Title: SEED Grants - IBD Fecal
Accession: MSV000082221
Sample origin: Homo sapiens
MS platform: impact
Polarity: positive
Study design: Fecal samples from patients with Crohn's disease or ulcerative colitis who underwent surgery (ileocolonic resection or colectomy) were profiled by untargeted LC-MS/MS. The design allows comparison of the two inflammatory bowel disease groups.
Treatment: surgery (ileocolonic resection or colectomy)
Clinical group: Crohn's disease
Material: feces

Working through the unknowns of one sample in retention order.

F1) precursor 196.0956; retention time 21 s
96.0447:100[C5H6NO+] 97.0475:4 101.0578:6[C5H9O2+ (loss of C5H5NO)] 105.0338:4 106.0642:10[C7H8N+ (loss of C3H6O3)] 107.0383:4 108.0443:5[C6H6NO+ (loss of C4H8O2)] 133.0532:6 134.0588:22[C8H8NO+ (loss of C2H6O2)] 135.0307:37 135.0636:3 136.0366:6 148.0751:14[C9H10NO+ (loss of CH4O2)] 152.0699:4 153.0402:16 162.0541:9[C9H8NO2+ (loss of CH6O)] 180.0646:13[C9H10NO3+ (loss of CH4)] 196.0951:14[precursor]
Assignment: Ion C10H14NO3+, likely [M+H]+ of C10H13NO3; structure open. Estimated probability 0.80.

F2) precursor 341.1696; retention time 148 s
101.0595:5[C5H9O2+] 161.0701:8[C9H9N2O+] 187.0855:12[C11H11N2O+] 205.0960:36[C11H13N2O2+] 223.1055:5[C11H15N2O3+] 241.1162:14[C11H17N2O4+] 293.1799:5 323.1559:4[C16H23N2O5+ (loss of H2O)] 341.1693:100[precursor]
Assignment: Ion C16H25N2O6+, likely [M+H]+ of C16H24N2O6; structure open. Estimated probability 0.86.

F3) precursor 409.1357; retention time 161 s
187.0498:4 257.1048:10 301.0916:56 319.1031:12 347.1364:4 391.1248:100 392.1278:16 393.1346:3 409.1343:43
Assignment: Tentative formulas, best first: C17H21N4O8+ 0.14. Losses from the precursor: H2O to 391.1248.

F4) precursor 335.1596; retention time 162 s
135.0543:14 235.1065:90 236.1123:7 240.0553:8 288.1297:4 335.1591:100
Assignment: Tentative formulas, best first: C17H23N2O5+ 0.25.

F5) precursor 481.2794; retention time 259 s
99.0442:51[C5H7O2+] 133.0999:27[C10H13+] 139.0732:27[C8H11O2+] 147.1149:36[C11H15+] 159.1158:30[C12H15+] 187.1093:30[C13H15O+] 307.1669:30 311.2001:25 325.1781:30 367.1922:32 367.2237:54[C24H31O3+] 385.2362:47[C24H33O4+ (loss of C2H8O4)] 403.2456:47[C24H35O5+ (loss of C2H6O3)] 409.2372:43[C26H33O4+ (loss of H8O4)] 421.2584:30[C24H37O6+ (loss of C2H4O2)] 427.2466:63[C26H35O5+ (loss of 3 H2O)] 435.2732:40[C25H39O6+ (loss of CH2O2)] 463.2679:100[C26H39O7+ (loss of H2O)]
Assignment: Ion C26H41O8+, likely [M+H]+ of C26H40O8; structure open. Estimated probability 0.76.
